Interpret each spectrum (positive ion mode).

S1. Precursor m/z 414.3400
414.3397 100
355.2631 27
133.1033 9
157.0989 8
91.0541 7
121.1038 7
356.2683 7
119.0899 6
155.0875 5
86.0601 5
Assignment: Ion formula probably C27H44NO2+. This scan alone may not settle the call. Eluted at 269 s.

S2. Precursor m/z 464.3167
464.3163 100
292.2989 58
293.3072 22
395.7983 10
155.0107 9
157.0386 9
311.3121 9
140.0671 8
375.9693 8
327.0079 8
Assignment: The ion is C23H47NO6P+. This scan alone may not settle the call. Eluted at 269 s.

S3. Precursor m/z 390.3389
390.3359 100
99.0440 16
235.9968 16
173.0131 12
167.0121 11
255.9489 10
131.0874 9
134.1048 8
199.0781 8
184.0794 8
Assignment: Ion formula probably C25H44NO2+. This scan alone may not settle the call. Eluted at 274 s.

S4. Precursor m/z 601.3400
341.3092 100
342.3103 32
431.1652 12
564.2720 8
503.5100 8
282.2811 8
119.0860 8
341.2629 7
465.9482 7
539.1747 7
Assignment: Ion formula probably C27H54O12P+. This scan alone may not settle the call. Eluted at 278 s.

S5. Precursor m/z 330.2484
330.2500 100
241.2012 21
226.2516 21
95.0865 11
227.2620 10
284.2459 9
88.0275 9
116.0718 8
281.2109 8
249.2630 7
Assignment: By mass alone: 116.0718 C5H10NO2+, 95.0865 C7H11+. Eluted at 279 s.

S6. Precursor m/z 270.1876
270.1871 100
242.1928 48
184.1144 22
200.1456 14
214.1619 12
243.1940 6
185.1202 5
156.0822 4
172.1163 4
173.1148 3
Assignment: Ion formula probably C18H24NO+. This scan alone may not settle the call. Estimated probability 0.50. Eluted at 280 s.
Assigned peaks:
  270.1871 C18H24NO+ (precursor)
  242.1928 C17H24N+ (loss of CO)
  200.1456 C14H18N+ (loss of C4H6O)
  156.0822 C11H10N+ (loss of C7H14O)

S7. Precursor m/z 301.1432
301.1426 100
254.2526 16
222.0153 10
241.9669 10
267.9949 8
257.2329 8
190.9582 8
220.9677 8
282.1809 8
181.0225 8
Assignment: Ion formula probably C16H22NaO4+. This scan alone may not settle the call. Eluted at 280 s.

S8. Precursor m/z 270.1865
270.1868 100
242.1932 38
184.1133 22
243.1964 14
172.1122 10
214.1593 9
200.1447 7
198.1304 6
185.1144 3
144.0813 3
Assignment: Ion formula probably C18H24NO+. This scan alone may not settle the call. Eluted at 281 s.

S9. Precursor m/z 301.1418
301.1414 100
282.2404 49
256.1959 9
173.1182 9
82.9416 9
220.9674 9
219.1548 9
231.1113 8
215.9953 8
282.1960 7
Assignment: Ion formula probably C16H22NaO4+. This scan alone may not settle the call. Eluted at 281 s.

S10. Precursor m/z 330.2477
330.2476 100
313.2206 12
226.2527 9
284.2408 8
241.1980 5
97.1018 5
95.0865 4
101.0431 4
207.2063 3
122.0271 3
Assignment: Precursor loses NH3 to 313.2206. By mass alone: 97.1018 C7H13+, 95.0865 C7H11+. Candidate ion formulas, none certain: C18H36NO2S+ 0.46. Eluted at 284 s.

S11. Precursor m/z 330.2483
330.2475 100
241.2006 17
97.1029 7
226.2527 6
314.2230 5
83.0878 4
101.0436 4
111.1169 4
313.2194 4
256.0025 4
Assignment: By mass alone: 111.1169 C8H15+. Eluted at 285 s.

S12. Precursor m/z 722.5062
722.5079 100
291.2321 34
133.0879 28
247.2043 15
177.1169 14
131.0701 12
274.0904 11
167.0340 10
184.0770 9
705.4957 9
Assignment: Ion formula probably C37H72NO12+. Estimated probability 0.56. Eluted at 292 s.
Assigned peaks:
  722.5079 C37H72NO12+ (precursor)
  291.2321 C19H31O2+
  184.0770 C12H10NO+
  167.0340 C8H7O4+
  131.0701 C6H11O3+

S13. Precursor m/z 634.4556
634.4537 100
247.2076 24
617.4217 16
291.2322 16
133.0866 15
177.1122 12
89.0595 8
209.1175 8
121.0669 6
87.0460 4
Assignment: [M+NH4]+ of C33H60O10; best candidate, uncertain: Nonoxynol-9, CCCCCCCCCc1ccc(OCCOCCOCCOCCOCCOCCOCCOCCOCCO)cc1. This scan alone may not settle the call. Estimated probability 0.52. Eluted at 297 s.
Assigned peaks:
  634.4537 C33H64NO10+ (precursor)
  291.2322 C19H31O2+
  247.2076 C17H27O+
  209.1175 C12H17O3+
  177.1122 C8H17O4+
  133.0866 C6H13O3+
  89.0595 C4H9O2+
Candidates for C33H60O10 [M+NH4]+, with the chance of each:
  Nonoxynol-9, CCCCCCCCCc1ccc(OCCOCCOCCOCCOCCOCCOCCOCCOCCO)cc1: 52%
  not listed: 48%

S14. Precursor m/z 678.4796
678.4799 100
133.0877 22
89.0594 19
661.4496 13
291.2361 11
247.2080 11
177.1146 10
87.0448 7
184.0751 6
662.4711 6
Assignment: Ion formula probably C35H68NO11+. Class: Phenol ethers. Estimated probability 0.74. Eluted at 297 s.
Assigned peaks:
  678.4799 C35H68NO11+ (precursor)
  661.4496 C35H65O11+ (loss of NH3)
  247.2080 C17H27O+
  184.0751 C12H10NO+
  177.1146 C11H15NO+•
  89.0594 C4H9O2+
  87.0448 C4H7O2+

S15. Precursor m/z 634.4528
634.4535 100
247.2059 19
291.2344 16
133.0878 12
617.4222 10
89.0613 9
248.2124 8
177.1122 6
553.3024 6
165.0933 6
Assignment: The ion is C33H64NO10+. This scan alone may not settle the call. Eluted at 297 s.

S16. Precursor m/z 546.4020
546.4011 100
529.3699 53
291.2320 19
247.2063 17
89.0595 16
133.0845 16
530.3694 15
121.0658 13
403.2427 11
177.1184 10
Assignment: Ion formula probably C29H56NO8+. Eluted at 299 s.

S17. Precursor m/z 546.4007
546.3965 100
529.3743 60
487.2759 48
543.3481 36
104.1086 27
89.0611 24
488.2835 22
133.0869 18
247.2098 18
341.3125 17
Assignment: Precursor loses NH3 to 529.3743. By mass alone: 89.0611 C4H9O2+. Often a marker: 89.0611 (polyethylene glycol unit); isomers are possible. Eluted at 301 s.

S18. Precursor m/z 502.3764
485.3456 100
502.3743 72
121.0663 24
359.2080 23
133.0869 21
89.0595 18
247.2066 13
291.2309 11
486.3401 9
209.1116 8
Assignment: Ion formula probably C27H52NO7+. Estimated probability 0.56. Eluted at 301 s.
Assigned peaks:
  502.3743 C27H52NO7+ (precursor)
  485.3456 C27H49O7+ (loss of NH3)
  359.2080 C18H31O7+ (loss of C9H21N)
  247.2066 C17H27O+
  121.0663 C8H9O+
Candidates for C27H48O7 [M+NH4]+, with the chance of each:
  CCCCCCCCCc1ccc(OCCOCCOCCOCCOCCOCCO)cc1: 22%
  CCCCCCCCCc1ccccc1OCCOCCOCCOCCOCCOCCO: 5%
  not listed: 73%

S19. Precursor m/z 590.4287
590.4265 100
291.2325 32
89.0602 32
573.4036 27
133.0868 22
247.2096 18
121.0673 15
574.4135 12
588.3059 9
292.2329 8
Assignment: Ion formula probably C31H60NO9+. Eluted at 301 s.

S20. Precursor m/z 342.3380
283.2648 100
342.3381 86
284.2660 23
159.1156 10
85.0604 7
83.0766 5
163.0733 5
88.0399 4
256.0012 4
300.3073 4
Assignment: Ion formula probably C21H44NO2+. This scan alone may not settle the call. Estimated probability 0.79. Eluted at 305 s.
Assigned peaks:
  342.3381 C21H44NO2+ (precursor)
  283.2648 C18H35O2+ (loss of C3H9N)
  88.0399 C3H6NO2+

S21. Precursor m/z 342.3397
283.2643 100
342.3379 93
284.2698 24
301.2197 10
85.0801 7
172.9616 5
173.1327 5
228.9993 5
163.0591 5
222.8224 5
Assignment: Ion formula probably C21H44NO2+. This scan alone may not settle the call. Estimated probability 0.75. Eluted at 307 s.
Assigned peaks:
  342.3379 C21H44NO2+ (precursor)
  283.2643 C18H35O2+ (loss of C3H9N)

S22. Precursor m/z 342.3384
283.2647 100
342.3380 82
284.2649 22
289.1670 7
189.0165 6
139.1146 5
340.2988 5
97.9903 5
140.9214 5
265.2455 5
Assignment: Ion formula probably C21H44NO2+. Estimated probability 0.53. Eluted at 308 s.
Assigned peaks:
  342.3380 C21H44NO2+ (precursor)
  283.2647 C18H35O2+ (loss of C3H9N)
Candidates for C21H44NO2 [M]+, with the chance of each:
  hexadecanoylcholine, CCCCCCCCCCCCCCCC(=O)OCC[N+](C)(C)C: 22%
  not listed: 78%

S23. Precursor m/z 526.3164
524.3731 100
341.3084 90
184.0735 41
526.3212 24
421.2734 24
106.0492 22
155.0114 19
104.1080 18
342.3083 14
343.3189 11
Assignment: The ion is C24H49NO9P+. Class: Glycerophospholipids. Estimated probability 1.00. Eluted at 311 s.
Assigned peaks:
  526.3212 C24H49NO9P+ (precursor)
  421.2734 C21H42O6P+ (loss of C3H7NO3)
  341.3084 C21H41O3+ (loss of C3H8NO6P)
  184.0735 C5H15NO4P+
  155.0114 C3H8O5P+
  106.0492 C3H8NO3+
  104.1080 C5H14NO+

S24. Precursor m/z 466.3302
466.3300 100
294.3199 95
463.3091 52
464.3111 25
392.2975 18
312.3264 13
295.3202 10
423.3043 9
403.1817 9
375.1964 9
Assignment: The ion is C23H49NO6P+. Eluted at 312 s.

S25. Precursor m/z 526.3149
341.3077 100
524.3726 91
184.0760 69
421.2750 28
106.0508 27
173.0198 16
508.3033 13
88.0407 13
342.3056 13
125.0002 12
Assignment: Probably LPS 18:0, C24H48NO9P, as [M+H]+. Estimated probability 0.86. Eluted at 312 s.
Assigned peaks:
  508.3033 C24H47NO8P+ (loss of H2O)
  421.2750 C21H42O6P+ (loss of C3H7NO3)
  341.3077 C21H41O3+ (loss of C3H8NO6P)
  184.0760 C12H10NO+
  125.0002 C2H6O4P+
  106.0508 C3H8NO3+
  88.0407 C3H6NO2+

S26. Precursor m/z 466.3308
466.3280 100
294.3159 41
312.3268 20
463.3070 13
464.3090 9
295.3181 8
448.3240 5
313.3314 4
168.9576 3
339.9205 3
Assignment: Probably LPE O-18:1, C23H48NO6P, as [M+H]+. Estimated probability 0.74. Eluted at 313 s.
Assigned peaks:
  466.3280 C23H49NO6P+ (precursor)
  312.3268 C20H42NO+ (loss of C3H7O5P)
  294.3159 C20H40N+ (loss of C3H9O6P)

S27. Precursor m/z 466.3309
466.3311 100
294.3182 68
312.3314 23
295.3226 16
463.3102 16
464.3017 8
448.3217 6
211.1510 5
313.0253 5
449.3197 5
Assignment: Tentatively the lipid LPE O-18:1 (C23H48NO6P, [M+H]+). This scan alone may not settle the call. Estimated probability 0.69. Eluted at 314 s.
Assigned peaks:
  466.3311 C23H49NO6P+ (precursor)
  448.3217 C23H47NO5P+ (loss of H2O)
  294.3182 C20H40N+ (loss of C3H9O6P)

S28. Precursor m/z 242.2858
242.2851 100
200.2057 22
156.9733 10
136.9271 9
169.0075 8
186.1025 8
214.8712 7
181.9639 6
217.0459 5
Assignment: Ion formula probably C16H36N+. Eluted at 316 s.

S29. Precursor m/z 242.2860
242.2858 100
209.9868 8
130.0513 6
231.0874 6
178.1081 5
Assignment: Ion formula probably C16H36N+. Eluted at 319 s.

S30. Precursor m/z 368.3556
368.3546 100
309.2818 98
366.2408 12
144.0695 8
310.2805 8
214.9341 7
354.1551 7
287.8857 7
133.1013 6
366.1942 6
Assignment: Ion formula probably C23H46NO2+. This scan alone may not settle the call. Estimated probability 0.78. Eluted at 319 s.
Assigned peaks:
  368.3546 C23H46NO2+ (precursor)
  309.2818 C20H37O2+ (loss of C3H9N)
  133.1013 C10H13+

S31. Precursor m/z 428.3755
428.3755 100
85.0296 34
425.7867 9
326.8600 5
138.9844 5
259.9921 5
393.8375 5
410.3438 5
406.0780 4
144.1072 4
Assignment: Ion formula probably C25H50NO4+. Eluted at 329 s.

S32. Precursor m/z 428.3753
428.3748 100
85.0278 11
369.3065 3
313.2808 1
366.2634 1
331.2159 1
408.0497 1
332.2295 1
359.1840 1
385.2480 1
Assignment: Ion formula probably C25H50NO4+. Estimated probability 0.89. Eluted at 332 s.
Assigned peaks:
  428.3748 C25H50NO4+ (precursor)
  85.0278 C4H5O2+

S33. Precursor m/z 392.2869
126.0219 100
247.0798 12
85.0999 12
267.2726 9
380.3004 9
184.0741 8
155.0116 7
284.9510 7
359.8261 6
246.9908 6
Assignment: [M+H]+ of C20H41NO4S; probably Tau-C18:0, CCCCCCCCCCCCCCCCCC(=O)NCCS(=O)(=O)O or a near isomer. Class: Fatty Acyls. This scan alone may not settle the call. Estimated probability 0.73. Eluted at 336 s.
Assigned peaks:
  126.0219 C2H8NO3S+
Candidates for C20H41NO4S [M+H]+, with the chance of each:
  Tau-C18:0, CCCCCCCCCCCCCCCCCC(=O)NCCS(=O)(=O)O: 73%
  not listed: 27%

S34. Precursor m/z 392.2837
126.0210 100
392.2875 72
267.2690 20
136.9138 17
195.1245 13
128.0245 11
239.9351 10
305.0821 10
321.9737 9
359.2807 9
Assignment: The ion is C20H42NO4S+. This scan alone may not settle the call. Eluted at 337 s.

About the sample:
Species: Mus musculus
Mass spectrometer: maXis
Preparation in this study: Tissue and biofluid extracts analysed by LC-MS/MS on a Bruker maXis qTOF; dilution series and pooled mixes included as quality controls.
Material: fetal brain
Treatment: poly I:C, no Streptococcus
Title: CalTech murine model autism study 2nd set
